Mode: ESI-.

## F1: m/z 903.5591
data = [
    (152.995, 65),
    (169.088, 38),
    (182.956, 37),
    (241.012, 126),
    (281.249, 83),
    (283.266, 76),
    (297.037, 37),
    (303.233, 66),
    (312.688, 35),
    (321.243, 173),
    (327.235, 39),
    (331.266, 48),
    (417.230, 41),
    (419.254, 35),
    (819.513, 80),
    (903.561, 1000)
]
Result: Likely the lipid PI 38:3;O (C47H85O14P, [M-H]-). (p = 0.71). It comes off at 6.9 min. Collision energy 25.
Annotated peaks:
- 903.561 = C47H84O14P- precursor
- 321.243 = C20H33O3-
- 303.233 = C20H31O2-
- 297.037 = C9H14O9P-
- 281.249 = C18H33O2-
- 241.012 = C6H10O8P-
- 169.088 = C9H13O3-
- 152.995 = C3H6O5P-

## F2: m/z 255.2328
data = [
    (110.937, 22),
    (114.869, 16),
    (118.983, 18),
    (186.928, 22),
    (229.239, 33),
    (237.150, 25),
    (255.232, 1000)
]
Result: Ion formula probably C16H31O2-. A better scan would help confirm this. It comes off at 6.9 min. Collision energy 25.

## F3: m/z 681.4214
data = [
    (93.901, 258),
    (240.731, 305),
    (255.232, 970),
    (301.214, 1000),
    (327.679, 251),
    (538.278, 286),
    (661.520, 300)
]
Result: Ion formula probably C37H61O11-. A better scan would help confirm this. Much of the strong signal is not assigned to this ion. It comes off at 6.9 min. Collision energy 25.

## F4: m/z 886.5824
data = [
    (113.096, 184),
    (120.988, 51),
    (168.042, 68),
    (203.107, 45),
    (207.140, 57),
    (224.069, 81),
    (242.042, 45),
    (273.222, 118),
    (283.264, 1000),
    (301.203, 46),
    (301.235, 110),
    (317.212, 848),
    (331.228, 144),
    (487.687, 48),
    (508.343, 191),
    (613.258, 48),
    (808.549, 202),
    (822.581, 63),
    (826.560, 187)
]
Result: Likely the lipid PC 38:4;O2 (C46H84NO10P, [M+HCOO]-). (p = 0.84). It comes off at 6.9 min. Collision energy 25.
Annotated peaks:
- 826.560 = C45H81NO10P- (C2H4O2 lost)
- 808.549 = C45H79NO9P- (C2H6O3 lost)
- 331.228 = C21H31O3-
- 317.212 = C20H29O3-
- 301.203 = C16H29O5-
- 283.264 = C18H35O2-
- 273.222 = C19H29O-
- 224.069 = C7H15NO5P-
- 207.140 = C13H19O2-
- 203.107 = C13H15O2-
- 168.042 = C4H11NO4P-
- 113.096 = C7H13O-

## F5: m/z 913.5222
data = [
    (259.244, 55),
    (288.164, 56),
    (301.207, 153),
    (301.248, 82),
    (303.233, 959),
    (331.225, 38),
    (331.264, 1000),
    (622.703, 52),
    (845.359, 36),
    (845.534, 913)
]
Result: Ion formula probably C49H79NaO12P-. This ion alone may not settle the call. (p = 0.58). It comes off at 6.9 min. Collision energy 25.
Annotated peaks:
- 845.534 = C48H78O10P- (CHNaO2 lost)
- 331.264 = C22H35O2-
- 303.233 = C20H31O2-
- 259.244 = C19H31-

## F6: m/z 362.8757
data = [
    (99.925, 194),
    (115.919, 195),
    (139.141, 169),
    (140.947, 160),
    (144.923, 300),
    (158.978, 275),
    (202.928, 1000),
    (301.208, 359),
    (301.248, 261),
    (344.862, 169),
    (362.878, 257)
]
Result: Likely inorganic or metal-containing ion. (p = 0.80). It comes off at 6.9 min. Collision energy 25.

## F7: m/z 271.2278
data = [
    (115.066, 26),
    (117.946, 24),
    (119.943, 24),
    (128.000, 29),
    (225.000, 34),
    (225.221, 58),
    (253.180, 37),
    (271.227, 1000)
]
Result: Ion formula probably C16H31O3-. It comes off at 7.0 min. Collision energy 25.

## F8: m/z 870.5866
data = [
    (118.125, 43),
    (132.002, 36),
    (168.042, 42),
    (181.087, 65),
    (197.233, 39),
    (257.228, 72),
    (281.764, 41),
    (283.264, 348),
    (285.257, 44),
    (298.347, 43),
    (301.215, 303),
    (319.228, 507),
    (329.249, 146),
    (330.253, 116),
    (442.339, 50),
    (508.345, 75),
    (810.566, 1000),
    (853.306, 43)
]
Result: Likely the lipid PC 38:4;O (C46H84NO9P, [M+HCOO]-). (p = 0.90). It comes off at 7.1 min. Collision energy 25.
Annotated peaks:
- 810.566 = C45H81NO9P- (C2H4O2 lost)
- 329.249 = C22H33O2-
- 319.228 = C20H31O3-
- 283.264 = C18H35O2-
- 257.228 = C19H29-
- 181.087 = C10H13O3-

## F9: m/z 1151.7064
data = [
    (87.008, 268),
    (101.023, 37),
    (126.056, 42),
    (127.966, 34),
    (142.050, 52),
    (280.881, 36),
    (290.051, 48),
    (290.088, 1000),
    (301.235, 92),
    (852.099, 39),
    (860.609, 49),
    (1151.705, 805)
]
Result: Likely formula C57H104N2O21 ([M-H]-, ion C57H103N2O21-). Class: Sphingolipids. (p = 0.91). It comes off at 7.1 min. Collision energy 25.
Structure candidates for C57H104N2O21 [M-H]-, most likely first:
- GM3 d18:1/16:0, CCCCCCCCCCCCCC=CC(O)C(COC1OC(CO)C(OC2OC(CO)C(O)C(OC3(C(=O)O)CC(O)C(NC(C)=O)C(C(O)C(O)CO)O3)C2O)C(O)C1O)NC(=O)CCCCCCCCCCCCCCC (0.30)
- GM3 d20:1/14:0, CCCCCCCCCCCCCCCC=CC(O)C(COC1OC(CO)C(OC2OC(CO)C(O)C(OC3(C(=O)O)CC(O)C(NC(C)=O)C(C(O)C(O)CO)O3)C2O)C(O)C1O)NC(=O)CCCCCCCCCCCCC (0.10)
- CCCCCCCCCCCCCCC=CC(O)C(COC1OC(CO)C(OC2OC(CO)C(O)C(OC3(C(=O)O)CC(O)C(NC(C)=O)C(C(O)C(O)CO)O3)C2O)C(O)C1O)NC(=O)CCCCCCCCCCCCCC (0.03)
- CCCCCCCCCC=CC(O)C(COC1OC(CO)C(OC2OC(CO)C(O)C(OC3(C(=O)O)CC(O)C(NC(C)=O)C(C(O)C(O)CO)O3)C2O)C(O)C1O)NC(=O)CCCCCCCCCCCCCCCCCCC (0.03)
- none of these (0.54)
Annotated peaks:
- 1151.705 = C57H103N2O21- precursor
- 860.609 = C46H86NO13-
- 290.088 = C11H16NO8-
- 290.051 = C10H12NO9-
- 142.050 = C6H8NO3-
- 126.056 = C6H8NO2-

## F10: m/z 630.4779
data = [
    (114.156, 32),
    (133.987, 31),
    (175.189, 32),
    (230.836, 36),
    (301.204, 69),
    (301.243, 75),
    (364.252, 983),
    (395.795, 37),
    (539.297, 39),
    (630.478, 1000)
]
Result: Candidate ion formulas, none certain: C35H68NO6S- (47% of fragment height). It comes off at 7.1 min. Collision energy 25.

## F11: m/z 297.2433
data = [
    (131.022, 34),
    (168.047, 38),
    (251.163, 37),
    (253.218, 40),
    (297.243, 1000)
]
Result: Ion formula probably C18H33O3-. It comes off at 7.1 min. Collision energy 25.

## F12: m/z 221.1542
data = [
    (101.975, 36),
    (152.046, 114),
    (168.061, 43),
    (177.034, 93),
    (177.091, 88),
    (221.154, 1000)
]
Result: Composition C14H21O2-; not identified further. Possibly formed in the source. The spectrum may be mixed. It comes off at 7.1 min. Collision energy 25.

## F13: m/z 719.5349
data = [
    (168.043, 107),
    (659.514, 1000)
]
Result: Likely the lipid SM 32:1;O2 (C37H75N2O6P, [M+HCOO]-). (p = 0.87). It comes off at 7.1 min. Collision energy 25.
Annotated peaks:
- 659.514 = C36H72N2O6P- (C2H4O2 lost)
- 168.043 = C4H11NO4P-

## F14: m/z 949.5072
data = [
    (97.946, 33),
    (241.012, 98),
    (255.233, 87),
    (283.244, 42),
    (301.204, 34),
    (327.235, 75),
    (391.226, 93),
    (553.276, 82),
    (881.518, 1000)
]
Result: Tentatively the lipid PI 38:6 (C47H79O13P, [M-H+HCOONa]-). This ion alone may not settle the call. (p = 0.55). It comes off at 7.2 min. Collision energy 25.
Annotated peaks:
- 881.518 = C47H78O13P- (CHNaO2 lost)
- 553.276 = C23H47NaO11P-
- 283.244 = C21H31-
- 255.233 = C16H31O2-

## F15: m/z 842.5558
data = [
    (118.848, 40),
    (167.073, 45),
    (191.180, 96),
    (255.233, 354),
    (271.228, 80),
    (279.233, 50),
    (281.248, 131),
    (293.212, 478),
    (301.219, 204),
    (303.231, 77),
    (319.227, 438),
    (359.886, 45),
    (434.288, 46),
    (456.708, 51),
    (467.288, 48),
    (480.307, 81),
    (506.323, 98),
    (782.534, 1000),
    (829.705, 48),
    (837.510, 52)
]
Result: Tentatively the lipid PC 36:4;O (C44H80NO9P, [M+HCOO]-). (p = 0.69). It comes off at 7.2 min. Collision energy 25.
Annotated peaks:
- 782.534 = C43H77NO9P- (C2H4O2 lost)
- 506.323 = C25H49NO7P-
- 319.227 = C20H31O3-
- 293.212 = C18H29O3-
- 281.248 = C18H33O2-
- 279.233 = C18H31O2-
- 271.228 = C16H31O3-
- 255.233 = C16H31O2-
- 191.180 = C14H23-

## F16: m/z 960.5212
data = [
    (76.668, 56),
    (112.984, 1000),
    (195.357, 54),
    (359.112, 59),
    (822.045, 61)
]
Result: Composition C49H78F3NO12P-; not identified further. This ion alone may not settle the call. (p = 0.90). It comes off at 7.2 min. Collision energy 25.

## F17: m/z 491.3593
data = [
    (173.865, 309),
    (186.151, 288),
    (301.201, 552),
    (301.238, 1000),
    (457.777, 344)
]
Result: Ion formula probably C26H51O8-. It comes off at 7.3 min. Collision energy 25.

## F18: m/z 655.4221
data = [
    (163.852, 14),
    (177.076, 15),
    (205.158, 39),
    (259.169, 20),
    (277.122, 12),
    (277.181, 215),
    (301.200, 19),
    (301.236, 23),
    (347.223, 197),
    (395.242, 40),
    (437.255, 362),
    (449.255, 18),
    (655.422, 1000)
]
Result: Tentatively CC(C)(C)c1cc(CCC(=O)OCC(CO)(CO)COC(=O)CCc2cc(C(C)(C)C)c(O)c(C(C)(C)C)c2)cc(C(C)(C)C)c1O or a related isomer (C39H60O8, [M-H]-). Class: Benzene and substituted derivatives. (p = 0.53). It comes off at 7.3 min. Collision energy 25.
Structure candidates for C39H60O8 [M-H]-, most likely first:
- CC(C)(C)c1cc(CCC(=O)OCC(CO)(CO)COC(=O)CCc2cc(C(C)(C)C)c(O)c(C(C)(C)C)c2)cc(C(C)(C)C)c1O (0.38)
- none of these (0.62)
Annotated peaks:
- 655.422 = C39H59O8- precursor
- 449.255 = C25H37O7-
- 437.255 = C24H37O7-
- 395.242 = C22H35O6-
- 347.223 = C21H31O4-
- 277.181 = C17H25O3-
- 259.169 = C17H23O2-
- 177.076 = C7H13O5-

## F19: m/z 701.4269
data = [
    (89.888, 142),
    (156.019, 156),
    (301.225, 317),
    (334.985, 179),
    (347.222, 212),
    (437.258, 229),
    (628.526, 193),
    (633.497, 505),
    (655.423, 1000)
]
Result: Ion formula probably C40H61O10-. A better scan would help confirm this. It comes off at 7.3 min. Collision energy 25.

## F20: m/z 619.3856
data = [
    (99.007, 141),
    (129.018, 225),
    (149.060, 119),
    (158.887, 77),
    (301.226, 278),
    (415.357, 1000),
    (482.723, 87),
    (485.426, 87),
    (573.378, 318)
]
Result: Ion formula probably C35H55O9-. (p = 0.71). It comes off at 7.3 min. Collision energy 25.
Annotated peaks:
- 573.378 = C34H53O7- (CH2O2 lost)
- 415.357 = C28H47O2-
- 149.060 = C9H9O2-

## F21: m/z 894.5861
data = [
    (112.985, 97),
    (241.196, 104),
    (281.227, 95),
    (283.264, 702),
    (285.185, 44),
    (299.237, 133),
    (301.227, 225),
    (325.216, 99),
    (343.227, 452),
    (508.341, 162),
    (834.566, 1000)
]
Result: Likely the lipid PC 40:6;O (C48H84NO9P, [M+HCOO]-). (p = 0.88). It comes off at 7.3 min. Collision energy 25.
Annotated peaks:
- 834.566 = C47H81NO9P- (C2H4O2 lost)
- 508.341 = C25H51NO7P-
- 343.227 = C22H31O3-
- 325.216 = C22H29O2-
- 299.237 = C21H31O-
- 285.185 = C19H25O2-
- 283.264 = C18H35O2-
- 281.227 = C21H29-
- 241.196 = C18H25-

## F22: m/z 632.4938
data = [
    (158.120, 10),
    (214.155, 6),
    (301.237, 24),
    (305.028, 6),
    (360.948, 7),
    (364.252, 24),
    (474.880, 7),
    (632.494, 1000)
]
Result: Ion formula probably C35H70NO6S-. A better scan would help confirm this. It comes off at 7.4 min. Collision energy 25.

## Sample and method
Source: Mus musculus
MS platform: Thermo Q Exactive Plus Orbitrap
Preparation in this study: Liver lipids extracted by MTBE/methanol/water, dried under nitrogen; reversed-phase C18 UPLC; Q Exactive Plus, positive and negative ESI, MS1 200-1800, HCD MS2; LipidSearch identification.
Sample: genotype: wild type; time: 3 h NAC; material: liver; treatment: 24 h fasting then N-acetylcysteine; method: negative mode, reversed phase C18
Project: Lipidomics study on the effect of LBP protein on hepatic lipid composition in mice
